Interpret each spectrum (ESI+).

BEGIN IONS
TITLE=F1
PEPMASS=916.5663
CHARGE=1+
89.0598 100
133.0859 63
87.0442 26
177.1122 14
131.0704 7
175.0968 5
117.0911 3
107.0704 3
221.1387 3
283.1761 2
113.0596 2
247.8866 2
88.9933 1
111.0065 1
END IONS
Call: Likely OCCOCCOCCOCCOCCOCCOCCOCCOCCOCCOCCOCCOCCOCCOCCOCCOCCOCCOCCOCCO (C40H82O21, [M+NH4]+). Likely class: Organooxygen compounds. RT 3.4 min.
Candidates for C40H82O21 [M+NH4]+, with the chance of each: OCCOCCOCCOCCOCCOCCOCCOCCOCCOCCOCCOCCOCCOCCOCCOCCOCCOCCOCCOCCO (77%); not listed (23%)
Fragment ions: 87.0442 C4H7O2+; 89.0598 C4H9O2+ (piece *CCOCCO); 131.0704 C6H11O3+; 133.0859 C6H13O3+ (piece *CCOCCOCCO); 175.0968 C8H15O4+; 177.1122 C8H17O4+ (piece *CCOCCOCCOCCO)

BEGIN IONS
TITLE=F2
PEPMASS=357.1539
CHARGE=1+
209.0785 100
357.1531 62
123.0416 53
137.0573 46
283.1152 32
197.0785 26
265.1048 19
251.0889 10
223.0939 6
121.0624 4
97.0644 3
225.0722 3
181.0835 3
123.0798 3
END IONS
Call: Ion C15H26NaO8+, likely [M+Na]+ of C15H26O8; structure open. RT 3.4 min.
Fragment ions: 121.0624 C6H10NaO+; 137.0573 C6H10NaO2+; 197.0785 C8H14NaO4+ (C7H12O4 lost); 209.0785 C9H14NaO4+ (C6H12O4 lost); 223.0939 C10H16NaO4+ (C5H10O4 lost); 251.0889 C11H16NaO5+ (C4H10O3 lost); 265.1048 C12H18NaO5+ (C3H8O3 lost); 283.1152 C12H20NaO6+ (C3H6O2 lost); 357.1531 precursor

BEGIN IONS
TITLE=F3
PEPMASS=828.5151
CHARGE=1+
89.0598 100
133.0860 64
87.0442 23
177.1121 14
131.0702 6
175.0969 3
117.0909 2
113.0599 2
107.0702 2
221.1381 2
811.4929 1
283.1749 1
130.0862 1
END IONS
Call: Likely OCCOCCOCCOCCOCCOCCOCCOCCOCCOCCOCCOCCOCCOCCOCCOCCOCCOCCO (C36H74O19, [M+NH4]+). Likely class: Organooxygen compounds. RT 3.4 min.
Candidates for C36H74O19 [M+NH4]+, with the chance of each: OCCOCCOCCOCCOCCOCCOCCOCCOCCOCCOCCOCCOCCOCCOCCOCCOCCOCCO (70%); not listed (30%)
Fragment ions: 87.0442 C4H7O2+; 89.0598 C4H9O2+ (piece *CCOCCO); 131.0702 C6H11O3+; 133.0860 C6H13O3+ (piece *CCOCCOCCO); 177.1121 C8H17O4+ (piece *CCOCCOCCOCCO)

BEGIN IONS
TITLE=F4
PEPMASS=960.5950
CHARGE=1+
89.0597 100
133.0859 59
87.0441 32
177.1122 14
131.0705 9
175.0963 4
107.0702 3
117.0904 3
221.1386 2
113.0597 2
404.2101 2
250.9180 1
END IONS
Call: Likely OCCOCCOCCOCCOCCOCCOCCOCCOCCOCCOCCOCCOCCOCCOCCOCCOCCOCCOCCOCCOCCO (C42H86O22, [M+NH4]+). RT 3.4 min.
Candidates for C42H86O22 [M+NH4]+, with the chance of each: OCCOCCOCCOCCOCCOCCOCCOCCOCCOCCOCCOCCOCCOCCOCCOCCOCCOCCOCCOCCOCCO (77%); not listed (23%)
Fragment ions: 87.0441 C4H7O2+; 89.0597 C4H9O2+ (piece *CCOCCO); 131.0705 C6H11O3+; 133.0859 C6H13O3+ (piece *CCOCCOCCO); 177.1122 C8H17O4+ (piece *CCOCCOCCOCCO)

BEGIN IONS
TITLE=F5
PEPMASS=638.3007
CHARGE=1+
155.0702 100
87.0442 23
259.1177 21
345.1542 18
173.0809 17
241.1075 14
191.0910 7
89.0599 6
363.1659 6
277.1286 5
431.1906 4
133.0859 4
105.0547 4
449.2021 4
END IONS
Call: [M+NH4]+ of C28H44O15; a weak lead is CC(O)CC(=O)OC(C)CC(=O)OC(C)CC(=O)OC(C)CC(=O)OC(C)CC(=O)OC(C)CC(=O)OC(C)CC(=O)O or something close to it. RT 3.4 min.
Candidates for C28H44O15 [M+NH4]+, with the chance of each: CC(O)CC(=O)OC(C)CC(=O)OC(C)CC(=O)OC(C)CC(=O)OC(C)CC(=O)OC(C)CC(=O)OC(C)CC(=O)O (44%); not listed (56%)
Fragment ions: 87.0442 C4H7O2+; 89.0599 C4H9O2+; 133.0859 C6H13O3+; 155.0702 C8H11O3+; 173.0809 C8H13O4+; 191.0910 C8H15O5+; 241.1075 C12H17O5+; 259.1177 C12H19O6+; 277.1286 C12H21O7+; 345.1542 C16H25O8+; 363.1659 C16H27O9+; 431.1906 C20H31O10+

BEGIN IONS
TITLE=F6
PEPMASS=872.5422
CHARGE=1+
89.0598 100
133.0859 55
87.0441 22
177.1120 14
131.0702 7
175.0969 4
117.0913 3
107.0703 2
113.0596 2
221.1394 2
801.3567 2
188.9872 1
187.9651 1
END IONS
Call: Likely OCCOCCOCCOCCOCCOCCOCCOCCOCCOCCOCCOCCOCCOCCOCCOCCOCCOCCOCCO (C38H78O20, [M+NH4]+). Likely class: Organooxygen compounds. RT 3.5 min.
Candidates for C38H78O20 [M+NH4]+, with the chance of each: OCCOCCOCCOCCOCCOCCOCCOCCOCCOCCOCCOCCOCCOCCOCCOCCOCCOCCOCCO (73%); not listed (27%)
Fragment ions: 87.0441 C4H7O2+; 89.0598 C4H9O2+ (piece *CCOCCO); 131.0702 C6H11O3+; 133.0859 C6H13O3+ (piece *CCOCCOCCO); 175.0969 C8H15O4+; 177.1120 C8H17O4+ (piece *CCOCCOCCOCCO)

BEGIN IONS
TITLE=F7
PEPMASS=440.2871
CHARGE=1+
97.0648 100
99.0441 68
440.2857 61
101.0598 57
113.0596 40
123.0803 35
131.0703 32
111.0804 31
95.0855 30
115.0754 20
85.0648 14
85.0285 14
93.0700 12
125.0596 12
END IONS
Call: By mass alone: 131.0703 C6H11O3+, 125.0596 C7H9O2+, 115.0754 C6H11O2+, 113.0596 C6H9O2+, 111.0804 C7H11O+, 101.0598 C5H9O2+, 99.0441 C5H7O2+, 97.0648 C6H9O+, 95.0855 C7H11+, 93.0700 C7H9+, 85.0648 C5H9O+, 85.0285 C4H5O2+. Candidate ion formulas, none certain: C20H42NO9+ (score 0.11, explains 100%). RT 3.5 min.

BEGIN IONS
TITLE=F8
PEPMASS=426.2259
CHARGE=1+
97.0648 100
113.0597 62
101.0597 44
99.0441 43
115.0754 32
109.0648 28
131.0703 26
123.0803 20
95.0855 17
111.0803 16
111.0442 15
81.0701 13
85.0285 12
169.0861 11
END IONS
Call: By mass alone: 169.0861 C9H13O3+, 131.0703 C6H11O3+, 115.0754 C6H11O2+, 113.0597 C6H9O2+, 111.0803 C7H11O+, 111.0442 C6H7O2+, 109.0648 C7H9O+, 101.0597 C5H9O2+, 99.0441 C5H7O2+, 97.0648 C6H9O+, 95.0855 C7H11+, 85.0285 C4H5O2+, 81.0701 C6H9+. Candidate ion formulas, none certain: C25H32NO5+ (score 0.17, explains 97%). RT 3.5 min.

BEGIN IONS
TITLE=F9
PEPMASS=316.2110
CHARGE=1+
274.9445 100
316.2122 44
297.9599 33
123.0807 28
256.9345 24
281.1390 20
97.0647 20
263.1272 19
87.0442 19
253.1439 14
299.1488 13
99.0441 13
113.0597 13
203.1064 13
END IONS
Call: By mass alone: 113.0597 C6H9O2+, 99.0441 C5H7O2+, 97.0647 C6H9O+, 87.0442 C4H7O2+. RT 3.5 min.

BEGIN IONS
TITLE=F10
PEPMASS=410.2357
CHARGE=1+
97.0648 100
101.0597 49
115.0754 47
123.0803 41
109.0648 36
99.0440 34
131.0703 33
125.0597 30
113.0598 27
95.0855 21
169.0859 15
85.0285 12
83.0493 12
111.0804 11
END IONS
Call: Candidate ion formulas, none certain: C22H36NO4S+ (score 0.88, explains 100%). If C22H36NO4S+: main product ions: 169.0859 C9H13O3+, 131.0703 C6H11O3+, 125.0597 C7H9O2+, 115.0754 C6H11O2+, 113.0598 C6H9O2+, 111.0804 C7H11O+, 109.0648 C7H9O+, 101.0597 C5H9O2+, 99.0440 C5H7O2+, 97.0648 C6H9O+, 95.0855 C7H11+, 85.0285 C4H5O2+, 83.0493 C5H7O+. RT 3.5 min.

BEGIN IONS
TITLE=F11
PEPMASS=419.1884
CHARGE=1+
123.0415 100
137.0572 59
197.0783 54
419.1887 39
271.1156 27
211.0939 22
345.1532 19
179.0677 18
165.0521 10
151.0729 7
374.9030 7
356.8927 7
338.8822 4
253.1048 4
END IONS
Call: Candidate ion formulas, none certain: C17H32NaO10+ (score 0.30, explains 89%). RT 3.6 min.

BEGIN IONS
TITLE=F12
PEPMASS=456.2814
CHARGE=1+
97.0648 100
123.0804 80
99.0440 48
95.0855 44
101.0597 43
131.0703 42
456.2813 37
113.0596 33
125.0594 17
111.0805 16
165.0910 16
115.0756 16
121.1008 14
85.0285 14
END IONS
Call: By mass alone: 131.0703 C6H11O3+, 125.0594 C7H9O2+, 115.0756 C6H11O2+, 113.0596 C6H9O2+, 111.0805 C7H11O+, 101.0597 C5H9O2+, 99.0440 C5H7O2+, 97.0648 C6H9O+, 95.0855 C7H11+, 85.0285 C4H5O2+. RT 3.6 min.

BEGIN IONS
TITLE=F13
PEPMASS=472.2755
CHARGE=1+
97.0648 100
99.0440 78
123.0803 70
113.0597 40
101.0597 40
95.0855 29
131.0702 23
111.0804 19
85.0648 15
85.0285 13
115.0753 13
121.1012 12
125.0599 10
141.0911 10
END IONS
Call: Candidate ion formulas, none certain: C20H42NO11+ (score 0.85, explains 100%). Top candidate: [M+NH4]+ of C20H38O11. If C20H42NO11+: fragments: 141.0911 C8H13O2+, 131.0702 C6H11O3+, 125.0599 C7H9O2+, 115.0753 C6H11O2+, 113.0597 C6H9O2+, 111.0804 C7H11O+, 101.0597 C5H9O2+, 99.0440 C5H7O2+, 97.0648 C6H9O+, 95.0855 C7H11+, 85.0648 C5H9O+, 85.0285 C4H5O2+. RT 3.7 min.

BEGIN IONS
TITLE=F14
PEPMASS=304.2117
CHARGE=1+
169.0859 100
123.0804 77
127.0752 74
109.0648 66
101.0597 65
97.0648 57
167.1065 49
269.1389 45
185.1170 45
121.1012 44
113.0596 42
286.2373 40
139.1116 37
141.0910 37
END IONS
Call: By mass alone: 141.0910 C8H13O2+, 139.1116 C9H15O+, 127.0752 C7H11O2+, 113.0596 C6H9O2+, 101.0597 C5H9O2+, 97.0648 C6H9O+. Candidate ion formulas, none certain: C15H30NO5+ (score 0.44, explains 79%). RT 3.8 min.

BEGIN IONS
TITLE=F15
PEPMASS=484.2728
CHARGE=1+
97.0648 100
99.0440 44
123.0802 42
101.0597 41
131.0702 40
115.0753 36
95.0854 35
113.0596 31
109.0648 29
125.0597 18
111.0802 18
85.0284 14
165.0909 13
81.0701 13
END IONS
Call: Best ion formula, uncertain: C21H42NO11+. RT 3.8 min.
Fragment ions: 81.0701 C6H9+; 85.0284 C4H5O2+; 95.0854 C7H11+; 97.0648 C6H9O+; 99.0440 C5H7O2+; 101.0597 C5H9O2+; 109.0648 C7H9O+; 111.0802 C7H11O+; 113.0596 C6H9O2+; 115.0753 C6H11O2+; 125.0597 C7H9O2+; 131.0702 C6H11O3+; 165.0909 C10H13O2+

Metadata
Instrument: Q Exactive
Study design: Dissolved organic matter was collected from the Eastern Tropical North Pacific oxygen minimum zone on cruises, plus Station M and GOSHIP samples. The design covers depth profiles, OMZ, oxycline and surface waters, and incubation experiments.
Run details: run type: pooled QC; method: C18 reverse phase, Q Exactive, positive ESI
Project: Lab ETNP 2017 and 2018
Keywords: DOM, marine metabolomes
